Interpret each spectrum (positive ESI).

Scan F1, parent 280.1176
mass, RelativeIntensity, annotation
87.044, 4, C4H7O2+
100.076, 18, C5H10NO+
101.060, 4, C5H9O2+
120.081, 6, C8H10N+
128.071, 100, C6H10NO2+
280.119, 15, precursor
Result: C14H18NO5+; most likely C14H17NO5 as [M+H]+. No structure assigned. Elutes at 28 s.

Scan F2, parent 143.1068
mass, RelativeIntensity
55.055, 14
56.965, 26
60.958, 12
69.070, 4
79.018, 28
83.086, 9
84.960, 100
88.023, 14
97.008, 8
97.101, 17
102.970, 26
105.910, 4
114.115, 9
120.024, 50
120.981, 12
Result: The ion is C8H15O2+. This scan alone may not settle the call. Some main peaks are unassigned, so the spectrum may be mixed. Elutes at 195 s.

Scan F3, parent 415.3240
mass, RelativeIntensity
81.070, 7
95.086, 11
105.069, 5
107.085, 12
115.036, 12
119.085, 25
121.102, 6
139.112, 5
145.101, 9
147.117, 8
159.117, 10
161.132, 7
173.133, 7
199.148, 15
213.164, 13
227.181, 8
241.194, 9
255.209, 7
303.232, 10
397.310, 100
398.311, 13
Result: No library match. Formula: undetermined. Fragments with one fitting formula: 161.132 C12H17+, 159.117 C12H15+, 147.117 C11H15+, 145.101 C11H13+, 139.112 C9H15O+, 121.102 C9H13+, 119.085 C9H11+, 107.085 C8H11+, 105.069 C8H9+, 95.086 C7H11+, 81.070 C6H9+. Elutes at 383 s.

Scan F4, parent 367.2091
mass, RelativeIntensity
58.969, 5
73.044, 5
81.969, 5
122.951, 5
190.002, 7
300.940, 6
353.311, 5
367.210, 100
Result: Ion formula probably C18H32NaO6+. This scan alone may not settle the call. Elutes at 175 s.

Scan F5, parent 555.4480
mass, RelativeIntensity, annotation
71.028, 6, 
72.081, 5, C4H10N+
77.959, 7, 
158.130, 7, 
297.254, 91, C17H33N2O2+
298.258, 8, 
304.350, 6, 
308.933, 6, 
555.449, 100, precursor
Result: Ion formula probably C30H59N4O5+. This ion alone may not settle the call. Elutes at 246 s.

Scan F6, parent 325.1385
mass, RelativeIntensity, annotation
70.065, 8, C4H8N+
77.911, 7, 
101.060, 12, C5H9O2+
130.086, 8, C6H12NO2+
225.089, 14, 
289.119, 14, C15H17N2O4+
307.130, 22, C15H19N2O5+
325.140, 100, precursor
Result: Ion formula probably C15H21N2O6+. This scan alone may not settle the call. Elutes at 26 s.

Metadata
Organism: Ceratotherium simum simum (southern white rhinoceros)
MS platform: Q Exactive
Study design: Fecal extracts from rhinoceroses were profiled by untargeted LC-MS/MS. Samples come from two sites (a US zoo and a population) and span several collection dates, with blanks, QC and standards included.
Sex: female
Extract: methanol-water (1:1)
Setting: zoo
Health: healthy
Material: feces
Method: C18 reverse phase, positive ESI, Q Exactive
Latitude and longitude as deposited: 32.88 N, 117.23 W
Dataset: SD Zoo - Rhino fecal samples 2019
